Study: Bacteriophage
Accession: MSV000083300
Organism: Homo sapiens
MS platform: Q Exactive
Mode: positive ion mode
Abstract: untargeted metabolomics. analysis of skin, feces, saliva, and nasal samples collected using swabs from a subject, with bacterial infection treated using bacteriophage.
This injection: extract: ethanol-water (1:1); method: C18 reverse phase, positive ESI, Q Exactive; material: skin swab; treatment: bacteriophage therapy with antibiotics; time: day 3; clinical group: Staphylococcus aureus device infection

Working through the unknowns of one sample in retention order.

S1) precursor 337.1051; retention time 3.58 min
VERY STRONG (60-100%) at m/z 337.1051 [precursor].
MEDIUM (5-25%) at m/z 99.0440 [C5H7O2+] / 149.0596 [C9H9O2+] / 319.1897.
WEAK (0-5%) at m/z 109.0651 [C7H9O+] / 125.0964 [C8H13O+] / 145.1017 [C11H13+] / 209.1175 / 237.1105 / 301.1802.
Tentative composition C18H18NaO5+. The call may need more than this one scan. (p = 0.62)

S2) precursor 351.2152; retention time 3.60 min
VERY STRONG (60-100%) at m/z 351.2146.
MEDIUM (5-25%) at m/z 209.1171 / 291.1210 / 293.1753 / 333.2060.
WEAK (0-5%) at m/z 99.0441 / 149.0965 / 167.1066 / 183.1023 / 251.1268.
Mass differences fit H2O to 333.2060. Fragments with one fitting formula: 149.0965 C10H13O+, 99.0441 C5H7O2+. Formula: undetermined. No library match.

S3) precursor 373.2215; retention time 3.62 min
VERY STRONG (60-100%) at m/z 83.0857 [C6H11+].
STRONG (25-60%) at m/z 55.0548 [C4H7+] / 97.1013 [C7H13+] / 111.0805 [C7H11O+] / 125.0962 [C8H13O+] / 175.0966 [C8H15O4+] / 373.2221 [precursor].
MEDIUM (5-25%) at m/z 157.0860 [C8H13O3+] / 189.1125 [C9H17O4+] / 245.1383 [C12H21O5+].
Tentative composition C19H33O7+. (p = 0.88)

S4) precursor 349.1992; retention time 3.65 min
VERY STRONG (60-100%) at m/z 349.1995 [precursor].
MEDIUM (5-25%) at m/z 133.0628 [C7H10NaO+] / 175.0733 [C9H12NaO2+] / 190.0971 / 233.1159 [C12H18NaO3+].
WEAK (0-5%) at m/z 123.0421 [C5H8NaO2+] / 147.0785 [C8H12NaO+] / 149.0962 [C10H13O+] / 291.1581 / 331.1912.
Tentative composition C18H30NaO5+. (p = 0.56)

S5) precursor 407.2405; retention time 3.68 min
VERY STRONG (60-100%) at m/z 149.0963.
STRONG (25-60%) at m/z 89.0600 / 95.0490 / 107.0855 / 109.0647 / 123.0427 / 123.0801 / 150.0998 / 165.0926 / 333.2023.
Fragments with one fitting formula: 149.0963 C10H13O+, 123.0801 C8H11O+, 109.0647 C7H9O+, 107.0855 C8H11+, 95.0490 C6H7O+, 89.0600 C4H9O2+. Possible markers: 89.0600 (polyethylene glycol unit). Formula: undetermined. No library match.

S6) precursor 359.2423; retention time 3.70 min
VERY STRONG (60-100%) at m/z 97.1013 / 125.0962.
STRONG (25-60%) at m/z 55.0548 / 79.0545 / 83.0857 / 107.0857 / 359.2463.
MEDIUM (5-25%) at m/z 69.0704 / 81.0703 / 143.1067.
Candidate ion formulas, none certain: C19H35O6+ (score 0.68, explains 100%). The first would be C19H34O6 as [M+H]+. Assuming C19H35O6+: fragment formulas: 143.1067 C8H15O2+, 125.0962 C8H13O+, 107.0857 C8H11+, 97.1013 C7H13+, 83.0857 C6H11+, 81.0703 C6H9+, 79.0545 C6H7+, 69.0704 C5H9+, 55.0548 C4H7+. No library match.

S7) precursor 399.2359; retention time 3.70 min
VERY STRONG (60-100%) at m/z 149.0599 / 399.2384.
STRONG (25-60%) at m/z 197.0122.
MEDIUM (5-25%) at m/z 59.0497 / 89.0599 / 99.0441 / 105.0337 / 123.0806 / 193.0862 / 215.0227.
Fragments with one fitting formula: 123.0806 C8H11O+, 99.0441 C5H7O2+, 89.0599 C4H9O2+, 59.0497 C3H7O+. Possible markers: 89.0599 (polyethylene glycol unit). Formula: undetermined. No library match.

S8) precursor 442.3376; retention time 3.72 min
VERY STRONG (60-100%) at m/z 59.0497 [C3H7O+].
STRONG (25-60%) at m/z 117.0911 [C6H13O2+].
MEDIUM (5-25%) at m/z 57.0340 [C3H5O+] / 175.1331 [C9H19O3+].
WEAK (0-5%) at m/z 99.0806 / 101.0962 / 115.0754 / 233.1744 [C12H25O4+] / 251.1858 / 425.3107.
[M+NH4]+ of C21H44O8, probably PPG (7), CC(O)COC(C)COC(C)COC(C)COC(C)COC(C)COC(C)CO. Likely class: Organooxygen compounds. (p = 0.86).
Possible structures for C21H44O8 [M+NH4]+ (probability): PPG (7), CC(O)COC(C)COC(C)COC(C)COC(C)COC(C)COC(C)CO: 86%; CC(O)COCC(C)OCC(C)OCC(C)OCC(C)OCC(C)OCC(C)O: 3%; none of these: 11%

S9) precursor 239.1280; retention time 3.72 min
VERY STRONG (60-100%) at m/z 105.0337 [C7H5O+] / 163.0755 [C10H11O2+ (loss of C3H8O2)].
MEDIUM (5-25%) at m/z 57.0339 [C3H5O+] / 59.0497 [C3H7O+] / 81.0701 [C6H9+] / 89.0598 [C4H9O2+] / 95.0492 [C6H7O+] / 153.0910 [C9H13O2+ (loss of C4H6O2)] / 221.1539 / 239.1266 [precursor].
Ion C13H19O4+, likely [M+H]+ of C13H18O4; structure open. Likely class: Benzene and substituted derivatives. (p = 0.86)

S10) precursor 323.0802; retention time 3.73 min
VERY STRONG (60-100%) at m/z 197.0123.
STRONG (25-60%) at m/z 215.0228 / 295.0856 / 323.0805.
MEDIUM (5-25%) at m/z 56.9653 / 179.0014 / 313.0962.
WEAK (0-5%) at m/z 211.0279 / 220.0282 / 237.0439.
Reads as metal adduct ion. (p = 0.71)

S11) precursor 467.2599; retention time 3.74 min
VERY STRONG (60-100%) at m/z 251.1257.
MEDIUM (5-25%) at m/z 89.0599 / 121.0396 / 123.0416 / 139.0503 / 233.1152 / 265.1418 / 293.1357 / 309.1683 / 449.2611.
Fragments with one fitting formula: 139.0503 C6H7N2O2+, 89.0599 C4H9O2+. Possible markers: 89.0599 (polyethylene glycol unit). Candidate ion formulas, none certain: C21H35N6O6+ (score 0.41, explains 92%). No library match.

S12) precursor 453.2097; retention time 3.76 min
VERY STRONG (60-100%) at m/z 209.0786 [C9H14NaO4+] / 453.2088 [precursor].
MEDIUM (5-25%) at m/z 89.0598 [C4H9O2+] / 125.0960 [C8H13O+] / 189.1124 [C9H17O4+] / 265.1052 [C12H18NaO5+].
WEAK (0-5%) at m/z 97.1010 [C7H13+] / 107.0852 [C8H11+] / 237.1105 [C11H18NaO4+] / 245.1380 [C12H21O5+].
Ion C21H34NaO9+, likely [M+Na]+ of C21H34O9; structure open. (p = 0.85)

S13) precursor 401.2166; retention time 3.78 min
VERY STRONG (60-100%) at m/z 83.0858 [C6H11+] / 125.0962 [C8H13O+].
STRONG (25-60%) at m/z 55.0548 [C4H7+] / 97.1013 [C7H13+] / 111.0806 [C7H11O+] / 175.0967 [C8H15O4+] / 189.1124 [C9H17O4+] / 401.2180 [precursor].
MEDIUM (5-25%) at m/z 69.0703 [C5H9+] / 157.0862 [C8H13O3+].
Tentative composition C20H33O8+. (p = 0.70)

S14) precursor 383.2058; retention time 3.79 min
VERY STRONG (60-100%) at m/z 383.2055 [precursor].
STRONG (25-60%) at m/z 83.0858 [C6H11+] / 97.1014 [C7H13+] / 111.0805 [C7H11O+] / 125.0962 [C8H13O+] / 175.0966 [C8H15O4+] / 189.1124 [C9H17O4+].
MEDIUM (5-25%) at m/z 55.0548 [C4H7+] / 213.1125 [C11H17O4+] / 227.1284 [C12H19O4+].
Tentative composition C18H32NaO7+. Another ion of the same compound would help confirm this. (p = 0.70)

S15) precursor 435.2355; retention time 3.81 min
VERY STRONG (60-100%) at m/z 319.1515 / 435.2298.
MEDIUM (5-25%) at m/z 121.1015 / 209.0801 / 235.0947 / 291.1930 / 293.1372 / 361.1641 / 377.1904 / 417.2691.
Fragments with one fitting formula: 121.1015 C9H13+. Formula: undetermined. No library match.

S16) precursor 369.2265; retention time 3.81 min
VERY STRONG (60-100%) at m/z 125.0961 [C8H13O+] / 189.1123 [C9H17O4+] / 369.2275 [precursor].
STRONG (25-60%) at m/z 97.1013 [C7H13+] / 153.0911 [C9H13O2+] / 229.0750 / 269.1061 / 333.1744 / 351.1832.
MEDIUM (5-25%) at m/z 107.0857 [C8H11+].
The ion is C20H33O6+. This scan alone may not settle the call. (p = 0.91)

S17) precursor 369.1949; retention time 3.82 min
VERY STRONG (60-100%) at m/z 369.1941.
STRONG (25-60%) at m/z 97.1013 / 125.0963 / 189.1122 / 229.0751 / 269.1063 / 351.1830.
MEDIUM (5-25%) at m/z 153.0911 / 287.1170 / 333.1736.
Mass differences fit 2 H2O to 333.1736. Fragments with one fitting formula: 125.0963 C8H13O+, 97.1013 C7H13+. Candidate ion formulas, none certain: C16H33O7S+ (score 0.10, explains 81%). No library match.

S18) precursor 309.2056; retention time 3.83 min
VERY STRONG (60-100%) at m/z 309.2048 [precursor].
STRONG (25-60%) at m/z 291.1949 [C18H27O3+ (loss of H2O)].
MEDIUM (5-25%) at m/z 71.0859 [C5H11+] / 93.0700 [C7H9+] / 95.0858 [C7H11+] / 99.0805 [C6H11O+] / 123.0808 [C8H11O+] / 125.0963 [C8H13O+] / 149.0581 / 151.1119 [C10H15O+].
A weak lead: FA 18:4;O2, C18H28O4, [M+H]+. (p = 0.56)

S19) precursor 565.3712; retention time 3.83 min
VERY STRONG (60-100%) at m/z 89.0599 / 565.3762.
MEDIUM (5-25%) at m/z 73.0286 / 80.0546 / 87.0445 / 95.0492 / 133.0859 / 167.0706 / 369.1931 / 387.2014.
Fragments with one fitting formula: 167.0706 C9H11O3+, 133.0859 C6H13O3+, 95.0492 C6H7O+, 89.0599 C4H9O2+, 87.0445 C4H7O2+, 73.0286 C3H5O2+. Possible markers: 133.0859 (polyethylene glycol unit), 89.0599 (polyethylene glycol unit). Formula: undetermined. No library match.

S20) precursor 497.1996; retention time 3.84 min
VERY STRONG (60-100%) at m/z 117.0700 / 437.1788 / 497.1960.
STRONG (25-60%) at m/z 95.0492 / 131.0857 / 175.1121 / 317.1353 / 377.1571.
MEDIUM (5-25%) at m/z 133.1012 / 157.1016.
Mass differences fit C2H4O2 to 437.1788, C6H12O6 to 317.1353. Fragments with one fitting formula: 157.1016 C12H13+, 133.1012 C10H13+, 131.0857 C10H11+, 117.0700 C9H9+, 95.0492 C6H7O+. Candidate ion formulas, none certain: C22H34NaO11+ (score 0.40, explains 100%). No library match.

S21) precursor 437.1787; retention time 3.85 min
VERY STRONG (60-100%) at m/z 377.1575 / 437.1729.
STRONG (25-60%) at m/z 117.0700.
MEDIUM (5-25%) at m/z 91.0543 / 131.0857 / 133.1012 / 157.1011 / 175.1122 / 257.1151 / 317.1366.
Mass differences fit C2H4O2 to 377.1575. Fragments with one fitting formula: 157.1011 C12H13+, 133.1012 C10H13+, 131.0857 C10H11+, 117.0700 C9H9+, 91.0543 C7H7+. Candidate ion formulas, none certain: C20H30NaO9+ (score 0.31, explains 100%). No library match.

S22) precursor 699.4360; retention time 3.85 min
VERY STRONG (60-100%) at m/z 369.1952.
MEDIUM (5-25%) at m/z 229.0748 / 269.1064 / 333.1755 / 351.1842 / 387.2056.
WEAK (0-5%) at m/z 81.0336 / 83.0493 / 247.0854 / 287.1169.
Candidate ion formulas, none certain: C39H65NaO7P+ (score 0.17, explains 98%). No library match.

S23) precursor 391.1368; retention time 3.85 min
VERY STRONG (60-100%) at m/z 391.1362 [precursor].
MEDIUM (5-25%) at m/z 149.0235 [C8H5O3+] / 149.0595 [C9H9O2+].
WEAK (0-5%) at m/z 71.0860 [C5H11+] / 81.0701 [C6H9+] / 95.0854 [C7H11+] / 99.0440 [C5H7O2+] / 109.0648 [C7H9O+] / 127.1117 [C8H15O+] / 163.0755 [C10H11O2+].
Tentative composition C18H24NaO8+. (p = 0.55)

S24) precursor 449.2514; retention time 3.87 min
VERY STRONG (60-100%) at m/z 449.2523 [precursor].
STRONG (25-60%) at m/z 333.1678 [C17H26NaO5+].
MEDIUM (5-25%) at m/z 125.0959 [C8H13O+] / 233.0782 [C11H14NaO4+] / 349.1978 [C18H30NaO5+] / 391.2113.
WEAK (0-5%) at m/z 99.0440 [C5H7O2+] / 123.0812 [C8H11O+] / 249.1085 / 307.1520 [C15H24NaO5+].
Tentative composition C23H38NaO7+. This scan alone may not settle the call. (p = 0.72).
Possible structures for C23H38O7 [M+Na]+ (probability): 2-glyceryl-prostaglandin H2, CCCCCC(O)C=CC1C2CC(OO2)C1CC=CCCCC(=O)OC(CO)CO: 16%; CCCCCC(O)C=CC1OC2CC(O2)C1CC=CCCCC(=O)OC(CO)CO: 10%; C=CC1OC(C)(C)OC1C1CC(O)C2(O)CCC(C(OCOC)C(=O)C1C)C2(C)C: 3%; none of these: 71%

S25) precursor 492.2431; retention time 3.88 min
VERY STRONG (60-100%) at m/z 117.0700 [C9H9+] / 175.1120 [C12H15O+].
STRONG (25-60%) at m/z 95.0493 [C6H7O+] / 133.1014 [C10H13+] / 157.1014 [C12H13+].
MEDIUM (5-25%) at m/z 91.0544 [C7H7+] / 129.0697 [C10H9+] / 131.0858 [C10H11+] / 235.1333 [C14H19O3+] / 330.2651 [C18H36NO4+].
Ion C22H38NO11+, likely [M+NH4]+ of C22H34O11; structure open. (p = 0.89)

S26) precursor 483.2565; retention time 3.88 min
VERY STRONG (60-100%) at m/z 123.0417 [C5H8NaO2+] / 483.2582 [precursor].
MEDIUM (5-25%) at m/z 59.0498 [C3H7O+] / 80.0234 / 89.0601 [C4H9O2+] / 99.0438 [C5H7O2+] / 167.0682 [C7H12NaO3+] / 267.1212 [C12H20NaO5+] / 340.1953 / 479.3085.
Tentative composition C23H40NaO9+. Another ion of the same compound would help confirm this. (p = 0.64)

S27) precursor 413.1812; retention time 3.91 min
VERY STRONG (60-100%) at m/z 149.0599 [C9H9O2+].
MEDIUM (5-25%) at m/z 89.0598 [C4H9O2+] / 105.0336 [C7H5O+] / 115.0390 [C5H7O3+] / 193.0867 [C11H13O3+].
WEAK (0-5%) at m/z 59.0497 / 87.0442 [C4H7O2+] / 95.0857 / 113.0598 / 203.0699 [C12H11O3+].
Ion C20H29O9+, likely [M+H]+ of C20H28O9; structure open. Likely class: Benzene and substituted derivatives. (p = 0.82)

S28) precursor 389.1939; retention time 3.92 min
VERY STRONG (60-100%) at m/z 389.1928 [precursor].
MEDIUM (5-25%) at m/z 149.0600 [C9H9O2+] / 175.0736 [C9H12NaO2+] / 190.0964 / 233.1159 [C12H18NaO3+].
WEAK (0-5%) at m/z 107.0854 [C8H11+] / 133.0627 [C7H10NaO+] / 147.0788 [C8H12NaO+] / 163.0727 [C8H12NaO2+] / 191.1071 [C12H15O2+].
Ion C20H30NaO6+, likely [M+Na]+ of C20H30O6; structure open. (p = 0.70).
Possible structures for C20H30O6 [M+Na]+ (probability): prostaglandin G3, CCC=CCC(C=CC1C2CC(OO2)C1CC=CCCCC(=O)O)OO: 13%; CCC=CC=CC1CC(C(CC=CCC=CCCCC(=O)O)OO)OO1: 5%; none of these: 82%

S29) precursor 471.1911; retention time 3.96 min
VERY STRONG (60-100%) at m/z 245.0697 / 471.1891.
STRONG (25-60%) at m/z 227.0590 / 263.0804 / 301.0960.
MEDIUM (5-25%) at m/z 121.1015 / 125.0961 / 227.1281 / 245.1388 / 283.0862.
Fragments with one fitting formula: 125.0961 C8H13O+, 121.1015 C9H13+. Candidate ion formulas, none certain: C20H31N4O7S+ (score 0.16, explains 85%). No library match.

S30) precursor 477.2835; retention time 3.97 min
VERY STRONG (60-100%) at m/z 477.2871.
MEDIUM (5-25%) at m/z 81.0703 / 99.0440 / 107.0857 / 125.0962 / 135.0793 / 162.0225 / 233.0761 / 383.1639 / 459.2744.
Mass differences fit H2O to 459.2744. Fragments with one fitting formula: 125.0962 C8H13O+, 107.0857 C8H11+, 99.0440 C5H7O2+, 81.0703 C6H9+. Formula: undetermined. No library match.

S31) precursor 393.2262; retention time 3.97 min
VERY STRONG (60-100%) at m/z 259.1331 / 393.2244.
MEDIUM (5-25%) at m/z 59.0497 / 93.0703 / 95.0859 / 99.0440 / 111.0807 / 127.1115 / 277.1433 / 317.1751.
Candidate ion formulas, none certain: C22H33O6+ (score 0.82, explains 96%). Assuming C22H33O6+: fragment formulas: 317.1751 C19H25O4+, 277.1433 C16H21O4+, 259.1331 C16H19O3+, 127.1115 C8H15O+, 111.0807 C7H11O+, 99.0440 C5H7O2+, 95.0859 C7H11+, 93.0703 C7H9+, 59.0497 C3H7O+. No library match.

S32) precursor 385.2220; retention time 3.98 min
VERY STRONG (60-100%) at m/z 95.0857 [C7H11+].
STRONG (25-60%) at m/z 97.1015 [C7H13+] / 125.0962 [C8H13O+] / 189.1128 [C9H17O4+] / 385.2195 [precursor].
MEDIUM (5-25%) at m/z 67.0546 [C5H7+] / 83.0857 [C6H11+] / 107.0856 [C8H11+] / 109.1014 [C8H13+] / 159.1021 [C8H15O3+].
Ion C20H33O7+, likely [M+H]+ of C20H32O7; structure open. Another ion of the same compound would help confirm this. (p = 0.75)

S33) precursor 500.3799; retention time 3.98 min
VERY STRONG (60-100%) at m/z 59.0497 [C3H7O+].
STRONG (25-60%) at m/z 117.0911 [C6H13O2+].
MEDIUM (5-25%) at m/z 57.0341 [C3H5O+] / 175.1332 [C9H19O3+].
WEAK (0-5%) at m/z 99.0806 / 101.0963 / 115.0753 / 233.1751 / 291.2175 / 483.3542.
[M+NH4]+ of C24H50O9, probably PPG (8), CC(O)COC(C)COC(C)COC(C)COC(C)COC(C)COC(C)COC(C)CO. Likely class: Organooxygen compounds. (p = 0.72).
Possible structures for C24H50O9 [M+NH4]+ (probability): PPG (8), CC(O)COC(C)COC(C)COC(C)COC(C)COC(C)COC(C)COC(C)CO: 72%; CC(O)COC(C)COC(C)COC(C)COCC(C)OCC(C)OCC(C)OCC(C)O: 6%; none of these: 22%

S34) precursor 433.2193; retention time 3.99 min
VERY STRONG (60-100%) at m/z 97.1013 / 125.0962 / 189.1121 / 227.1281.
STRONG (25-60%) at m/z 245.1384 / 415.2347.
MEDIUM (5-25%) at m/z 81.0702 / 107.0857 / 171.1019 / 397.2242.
Fragments with one fitting formula: 171.1019 C9H15O3+, 125.0962 C8H13O+, 107.0857 C8H11+, 97.1013 C7H13+, 81.0702 C6H9+. Candidate ion formulas, none certain: C22H34NaO7+ (score 0.15, explains 85%). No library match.
